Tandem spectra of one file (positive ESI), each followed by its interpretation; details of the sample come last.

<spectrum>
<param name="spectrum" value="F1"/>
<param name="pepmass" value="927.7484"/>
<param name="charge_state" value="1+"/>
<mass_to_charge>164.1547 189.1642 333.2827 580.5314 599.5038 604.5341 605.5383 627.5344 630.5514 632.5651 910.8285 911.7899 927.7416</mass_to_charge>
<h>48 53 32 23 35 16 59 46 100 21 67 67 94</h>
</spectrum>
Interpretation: Best ion formula, uncertain: C61H99O6+. Retention 473 s.

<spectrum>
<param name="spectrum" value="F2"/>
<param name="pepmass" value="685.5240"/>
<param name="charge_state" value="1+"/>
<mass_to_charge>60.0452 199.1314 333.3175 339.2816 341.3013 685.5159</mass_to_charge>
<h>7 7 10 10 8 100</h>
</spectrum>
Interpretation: Composition C41H74KO5+; not identified further. Another ion of the same compound would help confirm this. Retention 425 s.

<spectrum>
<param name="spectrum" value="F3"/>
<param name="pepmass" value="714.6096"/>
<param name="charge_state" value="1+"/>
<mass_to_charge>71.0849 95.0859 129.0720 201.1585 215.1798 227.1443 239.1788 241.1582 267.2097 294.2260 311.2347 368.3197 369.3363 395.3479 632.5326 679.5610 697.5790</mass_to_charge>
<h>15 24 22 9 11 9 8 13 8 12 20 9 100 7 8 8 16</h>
<ion>"C5H11+" "C7H11+" "" "" "C16H23+" "C16H19O+" "C18H23+" "C17H21O+" "C20H27+" "C14H32NO5+" "C22H31O+" "" "C23H45O3+" "" "" "C45H75O4+" "C45H77O5+"</ion>
</spectrum>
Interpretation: Best ion formula, uncertain: C45H80NO5+. Retention 427 s.

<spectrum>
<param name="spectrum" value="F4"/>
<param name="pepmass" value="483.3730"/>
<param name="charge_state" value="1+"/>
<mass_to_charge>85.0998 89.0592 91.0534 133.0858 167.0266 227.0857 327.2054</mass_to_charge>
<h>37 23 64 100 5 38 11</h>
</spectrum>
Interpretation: Fragments with one fitting formula: 91.0534 C7H7+, 89.0592 C4H9O2+. No confident formula. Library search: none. Retention 579 s.

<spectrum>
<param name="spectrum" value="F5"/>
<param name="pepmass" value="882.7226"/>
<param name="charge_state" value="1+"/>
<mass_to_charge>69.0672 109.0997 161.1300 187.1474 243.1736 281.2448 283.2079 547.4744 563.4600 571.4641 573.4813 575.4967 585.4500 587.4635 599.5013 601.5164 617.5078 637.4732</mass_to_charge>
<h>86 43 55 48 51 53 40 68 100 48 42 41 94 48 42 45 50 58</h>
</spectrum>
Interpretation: No confident formula. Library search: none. Retention 429 s.

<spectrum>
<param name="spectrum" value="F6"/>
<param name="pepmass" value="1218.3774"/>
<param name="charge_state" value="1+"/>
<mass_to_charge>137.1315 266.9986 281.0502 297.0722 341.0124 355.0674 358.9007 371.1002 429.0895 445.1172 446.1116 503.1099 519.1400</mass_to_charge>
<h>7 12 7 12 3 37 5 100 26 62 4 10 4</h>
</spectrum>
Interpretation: Reads as siloxane background ion. Retention 437 s.

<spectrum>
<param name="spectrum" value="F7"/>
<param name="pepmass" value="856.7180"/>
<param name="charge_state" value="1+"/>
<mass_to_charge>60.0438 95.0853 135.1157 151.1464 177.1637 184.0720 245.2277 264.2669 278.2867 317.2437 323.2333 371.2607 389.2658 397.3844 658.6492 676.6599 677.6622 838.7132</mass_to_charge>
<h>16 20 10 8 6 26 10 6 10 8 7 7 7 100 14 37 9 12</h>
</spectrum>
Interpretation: Fragments with one fitting formula: 95.0853 C7H11+, 60.0438 C2H6NO+. No confident formula. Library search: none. Retention 441 s.

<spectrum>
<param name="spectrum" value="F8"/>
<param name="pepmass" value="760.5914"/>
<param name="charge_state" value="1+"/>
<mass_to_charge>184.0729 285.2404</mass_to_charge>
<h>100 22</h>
<ion>"C5H15NO4P+" "C17H33O3+"</ion>
</spectrum>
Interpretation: Ion C42H83NO8P+, likely [M+H]+ of C42H82NO8P; structure open. Likely class: Glycerophospholipids. A better scan would help confirm this. Retention 544 s.

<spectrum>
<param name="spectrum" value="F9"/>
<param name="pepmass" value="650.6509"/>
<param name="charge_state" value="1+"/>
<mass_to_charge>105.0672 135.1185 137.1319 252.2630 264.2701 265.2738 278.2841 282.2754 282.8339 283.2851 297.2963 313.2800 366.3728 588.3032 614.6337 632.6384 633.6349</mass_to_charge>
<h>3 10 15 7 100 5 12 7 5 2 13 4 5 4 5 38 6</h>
<ion>"" "" "C10H17+" "" "C18H34N+" "" "C19H36N+" "" "" "" "" "" "C24H48NO+" "" "" "" ""</ion>
</spectrum>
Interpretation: Ion C42H84NO3+, likely [M+H]+ of C42H83NO3; structure open. Likely class: Sphingolipids. A better scan would help confirm this. Retention 442 s.

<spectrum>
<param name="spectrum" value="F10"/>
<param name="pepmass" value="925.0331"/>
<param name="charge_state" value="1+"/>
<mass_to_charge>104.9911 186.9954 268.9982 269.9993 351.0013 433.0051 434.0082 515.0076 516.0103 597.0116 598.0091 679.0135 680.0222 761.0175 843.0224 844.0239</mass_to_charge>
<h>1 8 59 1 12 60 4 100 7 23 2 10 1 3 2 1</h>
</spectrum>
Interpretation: Reads as salt cluster ion (C22H33O22Na12+). Retention 829 s.

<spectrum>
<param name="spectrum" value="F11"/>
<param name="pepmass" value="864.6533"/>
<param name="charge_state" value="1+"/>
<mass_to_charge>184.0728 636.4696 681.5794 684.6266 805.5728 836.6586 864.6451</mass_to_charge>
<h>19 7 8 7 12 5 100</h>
<ion>"C5H15NO4P+" "" "" "C45H82NO3+" "C47H82O8P+" "" "C50H91NO8P+ precursor"</ion>
</spectrum>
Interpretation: Ion C50H91NO8P+, likely [M+H]+ of C50H90NO8P; structure open. Likely class: Glycerophospholipids. Retention 422 s.

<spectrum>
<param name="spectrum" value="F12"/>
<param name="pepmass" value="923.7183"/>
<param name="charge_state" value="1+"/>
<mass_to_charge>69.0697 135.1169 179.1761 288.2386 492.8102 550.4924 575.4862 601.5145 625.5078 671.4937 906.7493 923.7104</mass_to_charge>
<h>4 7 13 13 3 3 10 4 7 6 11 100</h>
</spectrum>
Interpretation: Fragments with one fitting formula: 135.1169 C10H15+, 69.0697 C5H9+. No confident formula. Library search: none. Retention 460 s.

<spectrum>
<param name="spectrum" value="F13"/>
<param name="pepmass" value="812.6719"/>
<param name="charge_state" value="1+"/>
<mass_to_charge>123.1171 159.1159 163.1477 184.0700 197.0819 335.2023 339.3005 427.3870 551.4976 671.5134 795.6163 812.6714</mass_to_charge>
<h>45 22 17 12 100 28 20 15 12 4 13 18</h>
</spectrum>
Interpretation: Fragments with one fitting formula: 163.1477 C12H19+, 159.1159 C12H15+, 123.1171 C9H15+. No confident formula. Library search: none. Retention 450 s.

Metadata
Acquired on: 6560 Q-TOF LC/MS
Study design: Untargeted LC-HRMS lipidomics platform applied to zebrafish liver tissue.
Run type: pooled QC
Dataset: Lipidomics of zebrafish liver tissues
